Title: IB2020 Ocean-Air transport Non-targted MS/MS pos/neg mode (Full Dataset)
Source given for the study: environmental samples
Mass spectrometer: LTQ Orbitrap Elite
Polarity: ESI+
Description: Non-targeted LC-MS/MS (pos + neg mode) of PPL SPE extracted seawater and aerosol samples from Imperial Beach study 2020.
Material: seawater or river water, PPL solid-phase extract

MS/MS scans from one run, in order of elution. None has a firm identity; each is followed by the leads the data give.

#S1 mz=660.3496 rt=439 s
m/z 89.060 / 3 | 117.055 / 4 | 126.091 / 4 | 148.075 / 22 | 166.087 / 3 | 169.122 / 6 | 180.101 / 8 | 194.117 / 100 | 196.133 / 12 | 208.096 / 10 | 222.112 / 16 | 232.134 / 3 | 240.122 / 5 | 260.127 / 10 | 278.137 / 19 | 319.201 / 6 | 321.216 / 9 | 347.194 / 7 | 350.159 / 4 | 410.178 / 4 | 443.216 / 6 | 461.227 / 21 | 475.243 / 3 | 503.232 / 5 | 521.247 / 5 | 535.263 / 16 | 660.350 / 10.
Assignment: Fragments with one fitting formula: 169.122 C10H17O2+. Candidate ion formulas, none certain: C34H50N3O10+ 0.09. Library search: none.

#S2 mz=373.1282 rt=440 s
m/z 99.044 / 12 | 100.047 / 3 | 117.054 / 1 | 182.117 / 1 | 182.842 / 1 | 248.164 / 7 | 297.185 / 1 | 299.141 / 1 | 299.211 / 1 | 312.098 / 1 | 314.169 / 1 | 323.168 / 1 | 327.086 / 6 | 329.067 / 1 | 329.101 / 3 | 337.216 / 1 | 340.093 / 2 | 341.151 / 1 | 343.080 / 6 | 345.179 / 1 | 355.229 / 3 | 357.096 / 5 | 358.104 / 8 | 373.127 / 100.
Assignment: C20H21O7+; most likely C20H20O7 as [M+H]+. No structure assigned.
Assigned peaks: 99.044 = C5H7O2+; 117.054 = C5H9O3+; 327.086 = C18H15O6+ loss of C2H6O; 329.101 = C18H17O6+ loss of C2H4O; 340.093 = C19H16O6+•; 343.080 = C18H15O7+ loss of C2H6; 357.096 = C19H17O7+ loss of CH4; 358.104 = C19H18O7+•; 373.127 = precursor
Candidates for C20H20O7 [M+H]+, with the chance of each: Sinensetin, COc1ccc(-c2cc(=O)c3c(OC)c(OC)c(OC)cc3o2)cc1OC (0.11); 6,7,2',3',4'-Pentamethoxyisoflavone, COc1cc2occ(-c3ccc(OC)c(OC)c3OC)c(=O)c2cc1OC (0.06); Quercetin Pentamethyl Ether, COc1cc(OC)c2c(=O)c(OC)c(-c3ccc(OC)c(OC)c3)oc2c1 (0.06); other (0.77)

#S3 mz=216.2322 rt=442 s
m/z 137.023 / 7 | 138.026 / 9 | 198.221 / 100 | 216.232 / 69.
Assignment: A weak lead: SPB 13:0;O, C13H29NO, [M+H]+.
Assigned peaks: 198.221 = C13H28N+ loss of H2O; 216.232 = precursor
